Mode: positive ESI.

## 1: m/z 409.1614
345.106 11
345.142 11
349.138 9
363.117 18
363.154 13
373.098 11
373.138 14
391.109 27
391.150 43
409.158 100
Precursor loses H2O to 391.150, 2 H2O to 373.138. It comes off at 2.4 min.

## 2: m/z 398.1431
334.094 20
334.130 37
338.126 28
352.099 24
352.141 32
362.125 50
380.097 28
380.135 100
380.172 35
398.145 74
Likely metal adduct ion. It comes off at 2.4 min.

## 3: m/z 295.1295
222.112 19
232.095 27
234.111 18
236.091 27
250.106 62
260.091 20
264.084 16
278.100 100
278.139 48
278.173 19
Precursor loses H2O + NH3 to 260.091. It comes off at 2.6 min.

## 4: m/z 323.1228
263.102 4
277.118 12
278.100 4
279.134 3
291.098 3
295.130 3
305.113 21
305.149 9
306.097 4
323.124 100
Precursor loses CH3NO to 278.100, C2H4O2 to 263.102. It comes off at 2.3 min.

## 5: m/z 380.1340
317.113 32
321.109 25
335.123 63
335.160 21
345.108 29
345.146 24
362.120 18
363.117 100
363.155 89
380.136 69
Likely metal adduct ion. It comes off at 2.6 min.

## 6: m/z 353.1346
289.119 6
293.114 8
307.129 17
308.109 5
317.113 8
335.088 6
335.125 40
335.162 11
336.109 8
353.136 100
Precursor loses 2 H2O to 317.113, CH2O2 to 307.129, C2H4O2 to 293.114, CH2O2 + H2O to 289.119. It comes off at 2.4 min.

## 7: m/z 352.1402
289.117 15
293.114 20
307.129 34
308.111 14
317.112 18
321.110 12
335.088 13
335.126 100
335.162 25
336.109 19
Likely metal adduct ion. It comes off at 2.4 min.

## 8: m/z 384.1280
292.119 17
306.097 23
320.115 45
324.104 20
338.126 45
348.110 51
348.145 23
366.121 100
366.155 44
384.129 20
Ion formula probably C17H22NO9+. This ion alone may not settle the call. It comes off at 2.3 min.

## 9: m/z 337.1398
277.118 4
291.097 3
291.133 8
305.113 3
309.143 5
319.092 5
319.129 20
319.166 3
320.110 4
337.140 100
Precursor loses H2O to 319.129, CH2O2 to 291.133, C2H6O to 291.097, C2H4O2 to 277.118. It comes off at 2.5 min.

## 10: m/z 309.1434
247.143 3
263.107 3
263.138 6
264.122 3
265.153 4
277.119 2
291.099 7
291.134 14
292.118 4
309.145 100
Precursor loses CO2 to 265.153, CH3NO to 264.122, CH2O2 to 263.138. It comes off at 2.6 min.

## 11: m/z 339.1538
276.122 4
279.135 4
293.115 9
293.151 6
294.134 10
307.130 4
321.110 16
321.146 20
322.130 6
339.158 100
No confident match or formula. It comes off at 2.6 min.

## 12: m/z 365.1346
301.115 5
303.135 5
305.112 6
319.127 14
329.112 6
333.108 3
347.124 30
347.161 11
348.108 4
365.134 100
Ion formula probably C20H22NaO5+. This scan alone may not settle the call. It comes off at 2.4 min.

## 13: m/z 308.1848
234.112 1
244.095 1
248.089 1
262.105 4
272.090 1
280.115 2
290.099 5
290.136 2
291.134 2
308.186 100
Likely metal adduct ion. This scan alone may not settle the call. It comes off at 2.3 min.

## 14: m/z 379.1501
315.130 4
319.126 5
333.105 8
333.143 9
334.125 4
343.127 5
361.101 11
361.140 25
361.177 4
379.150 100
Ion formula probably C21H24NaO5+. This scan alone may not settle the call. It comes off at 2.4 min.

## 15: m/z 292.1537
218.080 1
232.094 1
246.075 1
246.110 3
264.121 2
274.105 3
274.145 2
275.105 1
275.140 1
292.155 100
Precursor loses C2H4 to 264.121, C2H6O to 246.110. It comes off at 2.3 min.

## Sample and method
Source given for the study: environmental samples
MS platform: Q Exactive
Sample metadata: setting: California Current Ecosystem, deep water (>500 m); material: deep seawater dissolved organic matter
Data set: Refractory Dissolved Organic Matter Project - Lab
